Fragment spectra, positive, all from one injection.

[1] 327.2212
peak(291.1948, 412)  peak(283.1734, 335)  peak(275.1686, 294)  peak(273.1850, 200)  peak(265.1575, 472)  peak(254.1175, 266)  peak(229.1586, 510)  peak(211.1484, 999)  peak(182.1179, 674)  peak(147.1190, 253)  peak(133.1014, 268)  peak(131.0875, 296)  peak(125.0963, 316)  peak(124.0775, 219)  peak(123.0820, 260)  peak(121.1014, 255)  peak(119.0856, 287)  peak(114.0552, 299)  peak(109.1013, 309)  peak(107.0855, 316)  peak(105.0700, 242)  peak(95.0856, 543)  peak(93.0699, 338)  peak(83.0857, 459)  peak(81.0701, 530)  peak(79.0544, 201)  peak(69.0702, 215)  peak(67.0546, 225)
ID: By mass alone: 133.1014 C10H13+, 121.1014 C9H13+, 119.0856 C9H11+, 114.0552 C5H8NO2+, 109.1013 C8H13+, 107.0855 C8H11+, 105.0700 C8H9+, 95.0856 C7H11+, 93.0699 C7H9+, 83.0857 C6H11+, 81.0701 C6H9+, 79.0544 C6H7+, 69.0702 C5H9+, 67.0546 C5H7+. Retention 3.3 min.

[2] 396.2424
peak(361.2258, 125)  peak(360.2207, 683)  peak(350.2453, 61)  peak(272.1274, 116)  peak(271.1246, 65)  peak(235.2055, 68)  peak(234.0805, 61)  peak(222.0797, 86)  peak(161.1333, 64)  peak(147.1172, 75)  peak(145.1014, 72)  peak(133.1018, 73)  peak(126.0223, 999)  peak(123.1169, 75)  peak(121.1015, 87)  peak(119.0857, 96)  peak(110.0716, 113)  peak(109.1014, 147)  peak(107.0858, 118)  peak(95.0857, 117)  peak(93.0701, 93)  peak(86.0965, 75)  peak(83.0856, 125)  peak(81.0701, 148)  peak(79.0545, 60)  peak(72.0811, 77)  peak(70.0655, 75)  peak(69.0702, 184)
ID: Ion C18H38NO6S+, likely [M+H]+ of C18H37NO6S; structure open. Confidence 0.79. Retention 3.2 min.
Structure candidates for C18H37NO6S [M+H]+, most likely first: O=C(CCCCCCCCC(O)CCCCCCO)NCCS(=O)(=O)O (in silico): 13% | CCCCCCCCCC(O)(CO)CCC(C)C(=O)NCCS(=O)(=O)O (in silico): 3% | other: 84%
Peak formulas, by exact mass: 360.2207 C18H34NO4S+ (2 H2O lost) | 235.2055 C16H27O+ (C2H11NO5S lost) | 222.0797 C8H16NO4S+ (C10H22O2 lost) | 161.1333 C12H17+ | 147.1172 C11H15+ | 145.1014 C11H13+ | 133.1018 C10H13+ | 126.0223 C2H8NO3S+ | 123.1169 C9H15+ | 121.1015 C9H13+ | 119.0857 C9H11+ | 109.1014 C8H13+ | 107.0858 C8H11+ | 95.0857 C7H11+ | 93.0701 C7H9+ | 86.0965 C5H12N+ | 83.0856 C6H11+ | 81.0701 C6H9+ | 79.0545 C6H7+ | 72.0811 C4H10N+ | 70.0655 C4H8N+ | 69.0702 C5H9+

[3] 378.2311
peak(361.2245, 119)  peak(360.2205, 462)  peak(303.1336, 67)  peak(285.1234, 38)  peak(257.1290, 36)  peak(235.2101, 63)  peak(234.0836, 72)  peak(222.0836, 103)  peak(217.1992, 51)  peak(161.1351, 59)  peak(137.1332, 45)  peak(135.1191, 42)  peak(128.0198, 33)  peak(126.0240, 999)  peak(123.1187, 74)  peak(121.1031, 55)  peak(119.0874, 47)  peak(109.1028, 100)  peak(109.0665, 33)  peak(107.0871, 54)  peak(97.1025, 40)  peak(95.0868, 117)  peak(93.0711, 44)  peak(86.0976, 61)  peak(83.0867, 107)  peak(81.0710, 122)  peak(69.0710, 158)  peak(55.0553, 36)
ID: Neutral losses: H2O to 360.2205. By mass alone: 86.0976 C5H12N+, 83.0867 C6H11+, 81.0710 C6H9+, 69.0710 C5H9+. Retention 3.2 min.

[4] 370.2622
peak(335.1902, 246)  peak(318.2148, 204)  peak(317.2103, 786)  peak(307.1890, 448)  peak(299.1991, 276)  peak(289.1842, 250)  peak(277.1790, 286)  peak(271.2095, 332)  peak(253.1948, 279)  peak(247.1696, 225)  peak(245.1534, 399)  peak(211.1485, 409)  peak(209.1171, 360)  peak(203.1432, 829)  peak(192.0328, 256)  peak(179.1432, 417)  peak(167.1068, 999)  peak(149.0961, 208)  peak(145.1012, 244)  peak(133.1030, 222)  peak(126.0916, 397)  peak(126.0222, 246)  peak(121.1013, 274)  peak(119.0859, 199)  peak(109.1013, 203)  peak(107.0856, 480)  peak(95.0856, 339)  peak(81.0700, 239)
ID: By mass alone: 145.1012 C11H13+, 121.1013 C9H13+, 119.0859 C9H11+, 109.1013 C8H13+, 107.0856 C8H11+, 95.0856 C7H11+, 81.0700 C6H9+. Retention 3.3 min.

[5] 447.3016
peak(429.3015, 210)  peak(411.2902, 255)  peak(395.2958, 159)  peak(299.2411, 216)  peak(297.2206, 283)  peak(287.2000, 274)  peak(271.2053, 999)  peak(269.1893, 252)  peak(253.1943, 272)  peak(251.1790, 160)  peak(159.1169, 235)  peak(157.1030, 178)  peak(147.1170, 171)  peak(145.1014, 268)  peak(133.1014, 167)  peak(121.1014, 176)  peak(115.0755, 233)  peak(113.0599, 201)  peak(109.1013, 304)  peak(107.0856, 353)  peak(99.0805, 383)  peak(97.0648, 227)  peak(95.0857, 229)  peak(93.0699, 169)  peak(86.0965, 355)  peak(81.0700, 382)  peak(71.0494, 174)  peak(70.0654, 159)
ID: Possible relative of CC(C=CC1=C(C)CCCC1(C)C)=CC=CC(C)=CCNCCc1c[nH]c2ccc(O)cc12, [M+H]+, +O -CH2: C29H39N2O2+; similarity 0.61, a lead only. Candidate ion formulas, none certain: C29H39N2O2+ (score 0.09, explains 83%). By mass alone: 159.1169 C12H15+, 147.1170 C11H15+, 145.1014 C11H13+, 133.1014 C10H13+, 121.1014 C9H13+, 109.1013 C8H13+, 107.0856 C8H11+, 95.0857 C7H11+, 93.0699 C7H9+, 86.0965 C5H12N+, 81.0700 C6H9+, 70.0654 C4H8N+. Often a marker: 86.0965 (leucine or isoleucine immonium), 70.0654 (proline immonium); isomers are possible. Retention 3.3 min.

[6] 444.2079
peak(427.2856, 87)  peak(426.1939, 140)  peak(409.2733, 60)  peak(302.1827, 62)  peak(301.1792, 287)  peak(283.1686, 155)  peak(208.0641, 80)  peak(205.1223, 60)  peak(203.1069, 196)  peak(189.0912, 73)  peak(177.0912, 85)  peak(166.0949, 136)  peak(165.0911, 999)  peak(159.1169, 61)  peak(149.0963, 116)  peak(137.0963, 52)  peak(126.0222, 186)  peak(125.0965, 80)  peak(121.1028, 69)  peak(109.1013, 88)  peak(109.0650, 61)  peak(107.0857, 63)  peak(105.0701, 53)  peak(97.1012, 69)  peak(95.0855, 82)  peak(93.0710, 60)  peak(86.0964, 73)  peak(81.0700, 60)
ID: By mass alone: 159.1169 C12H15+, 109.1013 C8H13+, 107.0857 C8H11+, 105.0701 C8H9+, 97.1012 C7H13+, 95.0855 C7H11+, 93.0710 C7H9+, 86.0964 C5H12N+, 81.0700 C6H9+. Retention 3.4 min.

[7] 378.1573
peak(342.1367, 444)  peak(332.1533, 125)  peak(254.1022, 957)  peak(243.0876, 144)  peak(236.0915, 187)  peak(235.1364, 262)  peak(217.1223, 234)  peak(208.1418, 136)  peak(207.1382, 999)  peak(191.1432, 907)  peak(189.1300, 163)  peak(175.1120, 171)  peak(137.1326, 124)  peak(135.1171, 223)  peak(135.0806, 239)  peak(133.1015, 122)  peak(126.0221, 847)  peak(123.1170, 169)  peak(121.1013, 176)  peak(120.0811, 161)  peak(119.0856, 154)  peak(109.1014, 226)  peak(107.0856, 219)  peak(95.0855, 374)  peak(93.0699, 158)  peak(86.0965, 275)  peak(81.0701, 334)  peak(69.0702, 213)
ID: Tentative composition C16H28NO7S+. Confidence 0.52. Retention 3.1 min.
Peak formulas, by exact mass: 342.1367 C16H24NO5S+ (2 H2O lost) | 332.1533 C15H26NO5S+ (CH2O2 lost) | 254.1022 C12H16NO5+ (C4H12O2S lost) | 243.0876 C11H15O6+ (C5H13NOS lost) | 235.1364 C11H23O3S+ (C5H5NO4 lost) | 217.1223 C14H17O2+ (C2H11NO5S lost) | 207.1382 C13H19O2+ (C3H9NO5S lost) | 191.1432 C13H19O+ (C3H9NO6S lost) | 189.1300 C10H21OS+ (C6H7NO6 lost) | 175.1120 C12H15O+ | 137.1326 C10H17+ | 135.1171 C10H15+ | 135.0806 C9H11O+ | 133.1015 C10H13+ | 126.0221 C2H8NO3S+ | 123.1170 C9H15+ | 121.1013 C9H13+ | 120.0811 C8H10N+ | 119.0856 C9H11+ | 109.1014 C8H13+ | 107.0856 C8H11+ | 95.0855 C7H11+ | 93.0699 C7H9+ | 86.0965 C5H12N+ | 81.0701 C6H9+ | 69.0702 C5H9+

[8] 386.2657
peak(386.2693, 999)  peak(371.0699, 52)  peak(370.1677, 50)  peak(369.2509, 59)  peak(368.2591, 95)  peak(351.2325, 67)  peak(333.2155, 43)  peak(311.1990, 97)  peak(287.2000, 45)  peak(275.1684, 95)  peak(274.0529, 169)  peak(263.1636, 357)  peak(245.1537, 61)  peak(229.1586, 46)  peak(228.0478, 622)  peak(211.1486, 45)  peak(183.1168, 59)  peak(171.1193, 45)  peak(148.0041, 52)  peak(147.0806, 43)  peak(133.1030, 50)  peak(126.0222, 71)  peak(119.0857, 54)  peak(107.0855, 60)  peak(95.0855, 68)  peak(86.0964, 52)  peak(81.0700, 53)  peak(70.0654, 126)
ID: Tentative composition C24H36NO3+. Retention 3.4 min.

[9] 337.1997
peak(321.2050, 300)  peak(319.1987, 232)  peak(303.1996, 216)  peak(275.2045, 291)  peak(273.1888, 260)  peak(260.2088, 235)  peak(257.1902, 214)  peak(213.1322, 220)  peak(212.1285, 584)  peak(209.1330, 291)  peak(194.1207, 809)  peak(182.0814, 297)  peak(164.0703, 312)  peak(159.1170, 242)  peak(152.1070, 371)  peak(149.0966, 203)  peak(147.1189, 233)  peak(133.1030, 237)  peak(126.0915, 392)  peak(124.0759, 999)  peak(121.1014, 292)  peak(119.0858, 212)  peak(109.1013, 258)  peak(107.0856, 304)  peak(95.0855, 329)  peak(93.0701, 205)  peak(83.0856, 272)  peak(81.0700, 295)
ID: Ion formula C19H29O5+; adduct and structure open. A better scan would help confirm this. Much of the strong signal is not assigned to this ion. Retention 3.3 min.

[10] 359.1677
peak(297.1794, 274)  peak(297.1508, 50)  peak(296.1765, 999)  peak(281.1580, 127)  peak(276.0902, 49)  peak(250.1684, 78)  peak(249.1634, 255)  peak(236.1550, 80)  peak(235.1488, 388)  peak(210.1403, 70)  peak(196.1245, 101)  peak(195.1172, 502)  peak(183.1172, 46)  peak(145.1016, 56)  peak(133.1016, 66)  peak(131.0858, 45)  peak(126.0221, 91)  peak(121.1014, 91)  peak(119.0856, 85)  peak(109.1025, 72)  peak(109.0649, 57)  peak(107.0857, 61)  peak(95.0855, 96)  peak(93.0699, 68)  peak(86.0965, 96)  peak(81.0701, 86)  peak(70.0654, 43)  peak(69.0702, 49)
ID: Tentative composition C21H27O3S+. Confidence 0.54. Retention 3.3 min.
Peak formulas, by exact mass: 296.1765 C20H24O2+• | 249.1634 C19H21+ (C2H6O3S lost) | 235.1488 C18H19+ (C3H8O3S lost) | 196.1245 C15H16+• | 195.1172 C15H15+ (C6H12O3S lost) | 183.1172 C14H15+ (C7H12O3S lost) | 145.1016 C11H13+ | 133.1016 C10H13+ | 131.0858 C10H11+ | 121.1014 C9H13+ | 119.0856 C9H11+ | 109.0649 C7H9O+ | 107.0857 C8H11+ | 95.0855 C7H11+ | 93.0699 C7H9+ | 81.0701 C6H9+ | 69.0702 C5H9+

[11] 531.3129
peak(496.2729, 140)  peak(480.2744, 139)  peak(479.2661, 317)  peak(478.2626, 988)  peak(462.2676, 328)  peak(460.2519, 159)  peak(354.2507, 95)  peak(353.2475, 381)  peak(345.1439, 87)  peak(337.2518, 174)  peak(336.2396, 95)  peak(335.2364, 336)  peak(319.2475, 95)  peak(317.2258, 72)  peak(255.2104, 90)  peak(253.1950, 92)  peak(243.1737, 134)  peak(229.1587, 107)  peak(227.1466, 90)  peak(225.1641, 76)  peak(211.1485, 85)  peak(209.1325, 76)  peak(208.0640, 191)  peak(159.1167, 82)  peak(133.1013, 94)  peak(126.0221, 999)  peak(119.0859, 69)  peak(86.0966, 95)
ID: Tentative composition C26H47N2O7S+. Class: Steroids and steroid derivatives. Confidence 0.67. Retention 3.4 min.
Structure candidates for C26H43NO7S [M+NH4]+, most likely first: CC(CCC(=O)NCCS(=O)(=O)O)C1CCC2C3C(=O)C(O)C4CC(O)CCC4(C)C3CCC12C (in silico): 14% | other: 86%
Peak formulas, by exact mass: 496.2729 C26H42NO6S+ (H2O + NH3 lost) | 478.2626 C26H40NO5S+ (2 H2O + NH3 lost) | 460.2519 C26H38NO4S+ (H9NO3 lost) | 255.2104 C19H27+ | 253.1950 C19H25+ | 243.1737 C17H23O+ | 229.1587 C16H21O+ | 227.1466 C13H23OS+ | 225.1641 C17H21+ | 211.1485 C16H19+ | 208.0640 C7H14NO4S+ | 159.1167 C12H15+ | 133.1013 C10H13+ | 126.0221 C2H8NO3S+ | 119.0859 C9H11+ | 86.0966 C5H12N+

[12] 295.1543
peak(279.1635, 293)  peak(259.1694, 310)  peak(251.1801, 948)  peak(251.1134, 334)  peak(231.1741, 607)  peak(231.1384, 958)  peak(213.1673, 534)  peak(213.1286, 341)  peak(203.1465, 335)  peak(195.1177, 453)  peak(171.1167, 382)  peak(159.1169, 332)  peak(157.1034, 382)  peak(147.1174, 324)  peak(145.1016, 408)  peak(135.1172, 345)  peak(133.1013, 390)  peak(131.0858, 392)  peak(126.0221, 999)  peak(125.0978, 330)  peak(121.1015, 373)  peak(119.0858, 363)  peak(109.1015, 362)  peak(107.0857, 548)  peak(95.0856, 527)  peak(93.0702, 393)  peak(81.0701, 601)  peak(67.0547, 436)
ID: Neutral losses: CH2O2 + H2O to 231.1384, C6H10O5 to 133.1013. By mass alone: 171.1167 C13H15+, 159.1169 C12H15+, 147.1174 C11H15+, 145.1016 C11H13+, 135.1172 C10H15+, 133.1013 C10H13+, 131.0858 C10H11+, 121.1015 C9H13+, 119.0858 C9H11+, 109.1015 C8H13+, 107.0857 C8H11+, 95.0856 C7H11+, 93.0702 C7H9+, 81.0701 C6H9+, 67.0547 C5H7+. Retention 3.2 min.

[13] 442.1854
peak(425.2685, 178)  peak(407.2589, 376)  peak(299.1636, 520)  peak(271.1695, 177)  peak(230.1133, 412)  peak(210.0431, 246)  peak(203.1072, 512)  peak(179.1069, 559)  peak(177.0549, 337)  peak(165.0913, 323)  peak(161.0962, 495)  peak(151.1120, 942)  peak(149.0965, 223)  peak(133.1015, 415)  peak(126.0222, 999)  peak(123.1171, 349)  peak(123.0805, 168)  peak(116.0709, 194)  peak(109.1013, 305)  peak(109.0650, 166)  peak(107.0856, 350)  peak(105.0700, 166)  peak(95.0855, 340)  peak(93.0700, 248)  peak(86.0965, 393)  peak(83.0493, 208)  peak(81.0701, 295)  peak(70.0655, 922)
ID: By mass alone: 133.1015 C10H13+, 123.1171 C9H15+, 116.0709 C5H10NO2+, 109.1013 C8H13+, 107.0856 C8H11+, 105.0700 C8H9+, 95.0855 C7H11+, 93.0700 C7H9+, 86.0965 C5H12N+, 81.0701 C6H9+, 70.0655 C4H8N+. Often a marker: 86.0965 (leucine or isoleucine immonium), 70.0655 (proline immonium); isomers are possible. Retention 3.2 min.

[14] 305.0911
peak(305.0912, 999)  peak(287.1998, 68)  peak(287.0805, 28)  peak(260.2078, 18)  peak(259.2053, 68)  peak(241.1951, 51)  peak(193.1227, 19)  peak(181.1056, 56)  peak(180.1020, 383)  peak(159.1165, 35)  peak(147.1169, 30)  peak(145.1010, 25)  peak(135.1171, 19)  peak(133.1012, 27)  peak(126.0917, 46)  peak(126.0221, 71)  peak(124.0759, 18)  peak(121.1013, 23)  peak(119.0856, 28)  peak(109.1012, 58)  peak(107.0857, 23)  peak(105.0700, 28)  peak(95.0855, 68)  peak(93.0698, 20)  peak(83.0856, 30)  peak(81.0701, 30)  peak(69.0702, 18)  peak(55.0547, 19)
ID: By mass alone: 121.1013 C9H13+, 119.0856 C9H11+, 109.1012 C8H13+, 107.0857 C8H11+, 105.0700 C8H9+, 95.0855 C7H11+, 93.0698 C7H9+, 83.0856 C6H11+, 81.0701 C6H9+, 55.0547 C4H7+. Retention 3.3 min.

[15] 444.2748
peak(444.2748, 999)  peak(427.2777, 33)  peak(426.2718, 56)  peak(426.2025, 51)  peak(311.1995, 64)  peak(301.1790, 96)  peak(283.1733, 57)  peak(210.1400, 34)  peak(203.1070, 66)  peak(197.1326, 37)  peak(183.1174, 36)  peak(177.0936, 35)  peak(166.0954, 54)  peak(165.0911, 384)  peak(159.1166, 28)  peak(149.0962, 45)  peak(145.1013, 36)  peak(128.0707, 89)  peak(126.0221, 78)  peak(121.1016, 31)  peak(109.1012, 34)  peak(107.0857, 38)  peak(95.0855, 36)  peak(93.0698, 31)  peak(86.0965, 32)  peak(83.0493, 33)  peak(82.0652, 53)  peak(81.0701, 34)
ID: By mass alone: 159.1166 C12H15+, 145.1013 C11H13+, 121.1016 C9H13+, 109.1012 C8H13+, 107.0857 C8H11+, 95.0855 C7H11+, 93.0698 C7H9+, 86.0965 C5H12N+, 82.0652 C5H8N+, 81.0701 C6H9+. Retention 3.4 min.

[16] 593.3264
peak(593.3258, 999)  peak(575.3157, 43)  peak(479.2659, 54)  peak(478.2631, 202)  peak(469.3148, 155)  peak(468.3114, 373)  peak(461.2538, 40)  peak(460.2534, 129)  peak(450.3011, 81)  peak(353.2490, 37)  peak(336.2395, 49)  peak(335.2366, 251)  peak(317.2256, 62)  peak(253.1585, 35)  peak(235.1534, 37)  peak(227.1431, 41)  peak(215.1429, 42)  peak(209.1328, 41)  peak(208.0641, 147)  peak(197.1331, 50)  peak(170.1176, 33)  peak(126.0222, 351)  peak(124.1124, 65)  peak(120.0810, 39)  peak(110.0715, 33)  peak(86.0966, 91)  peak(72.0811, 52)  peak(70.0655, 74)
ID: Candidate ion formulas, none certain: C31H49N2O7S+ (score 0.22, explains 100%). Neutral losses: H2O to 575.3157. By mass alone: 124.1124 C8H14N+, 120.0810 C8H10N+, 86.0966 C5H12N+, 72.0811 C4H10N+, 70.0655 C4H8N+. Often a marker: 86.0966 (leucine or isoleucine immonium), 70.0655 (proline immonium); isomers are possible. Retention 3.2 min.

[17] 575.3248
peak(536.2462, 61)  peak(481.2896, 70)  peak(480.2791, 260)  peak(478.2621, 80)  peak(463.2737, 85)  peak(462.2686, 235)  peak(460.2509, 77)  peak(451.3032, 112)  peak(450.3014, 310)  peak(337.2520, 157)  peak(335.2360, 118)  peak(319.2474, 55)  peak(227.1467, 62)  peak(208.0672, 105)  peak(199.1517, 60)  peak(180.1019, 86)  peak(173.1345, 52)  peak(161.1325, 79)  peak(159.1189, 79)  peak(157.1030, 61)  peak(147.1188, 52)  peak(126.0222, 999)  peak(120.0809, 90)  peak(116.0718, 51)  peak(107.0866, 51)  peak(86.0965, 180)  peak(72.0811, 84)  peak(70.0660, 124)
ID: By mass alone: 161.1325 C12H17+, 120.0809 C8H10N+, 116.0718 C5H10NO2+, 107.0866 C8H11+, 86.0965 C5H12N+, 72.0811 C4H10N+, 70.0660 C4H8N+. Often a marker: 86.0965 (leucine or isoleucine immonium); isomers are possible. Retention 3.3 min.

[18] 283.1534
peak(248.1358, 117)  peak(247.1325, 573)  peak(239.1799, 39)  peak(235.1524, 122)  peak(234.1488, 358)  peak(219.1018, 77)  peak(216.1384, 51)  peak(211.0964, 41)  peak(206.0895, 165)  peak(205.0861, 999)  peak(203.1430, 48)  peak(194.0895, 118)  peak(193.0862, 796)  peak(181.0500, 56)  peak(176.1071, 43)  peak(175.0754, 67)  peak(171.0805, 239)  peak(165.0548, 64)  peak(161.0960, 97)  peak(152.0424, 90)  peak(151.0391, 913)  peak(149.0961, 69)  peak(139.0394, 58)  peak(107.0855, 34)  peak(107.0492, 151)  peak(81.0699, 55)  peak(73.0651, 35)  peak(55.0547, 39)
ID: Ion C15H23O5+, likely [M+H]+ of C15H22O5; structure open. Confidence 0.86. Retention 3.5 min.
Peak formulas, by exact mass: 247.1325 C15H19O3+ (2 H2O lost) | 219.1018 C13H15O3+ (C2H8O2 lost) | 211.0964 C11H15O4+ (C4H8O lost) | 205.0861 C12H13O3+ (C3H10O2 lost) | 203.1430 C14H19O+ (CH4O4 lost) | 193.0862 C11H13O3+ (C4H10O2 lost) | 181.0500 C9H9O4+ (C6H14O lost) | 171.0805 C12H11O+ (C3H12O4 lost) | 165.0548 C9H9O3+ (C6H14O2 lost) | 161.0960 C11H13O+ (C4H10O4 lost) | 151.0391 C8H7O3+ (C7H16O2 lost) | 149.0961 C10H13O+ (C5H10O4 lost) | 139.0394 C7H7O3+ (C8H16O2 lost) | 107.0492 C7H7O+ (C8H16O4 lost) | 81.0699 C6H9+

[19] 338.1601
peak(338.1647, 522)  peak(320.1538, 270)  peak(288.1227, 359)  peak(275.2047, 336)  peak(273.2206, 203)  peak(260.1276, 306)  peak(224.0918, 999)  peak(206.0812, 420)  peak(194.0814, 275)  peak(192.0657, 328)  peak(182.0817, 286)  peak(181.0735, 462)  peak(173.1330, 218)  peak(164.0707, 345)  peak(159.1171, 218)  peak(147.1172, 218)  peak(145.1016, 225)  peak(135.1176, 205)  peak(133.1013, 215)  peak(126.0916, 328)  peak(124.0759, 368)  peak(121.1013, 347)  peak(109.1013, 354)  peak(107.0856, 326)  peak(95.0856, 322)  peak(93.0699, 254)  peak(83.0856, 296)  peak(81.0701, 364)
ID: Candidate ion formulas, none certain: C17H24NO6+ (score 0.59, explains 91%). If C17H24NO6+: fragments: 288.1227 C16H18NO4+, 260.1276 C15H18NO3+, 224.0918 C11H14NO4+, 206.0812 C11H12NO3+, 194.0814 C10H12NO3+, 192.0657 C10H10NO3+, 182.0817 C9H12NO3+, 173.1330 C13H17+, 164.0707 C9H10NO2+, 159.1171 C12H15+, 147.1172 C11H15+, 145.1016 C11H13+, 135.1176 C10H15+, 133.1013 C10H13+, 121.1013 C9H13+, 109.1013 C8H13+, 107.0856 C8H11+, 95.0856 C7H11+, 93.0699 C7H9+, 83.0856 C6H11+, 81.0701 C6H9+. Retention 3.5 min.

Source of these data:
Sample origin: Mus musculus
MS platform: Q-Exactive
Preparation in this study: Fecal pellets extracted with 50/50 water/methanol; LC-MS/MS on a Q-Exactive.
Material: feces
Extract: 50/50 water/methanol
Cage: 9
Latitude and longitude as deposited: 32.84 N, 117.26 W
Setting: In chamber
Medium: high-fat diet
Time: collection 2
Genotype: LDLR knockout
Treatment: intermittent hypoxia (IHH)
Dose: 4 weeks
Title: Mouse Fecal Metabolites
Keywords: Mouse, Fecal, Feces
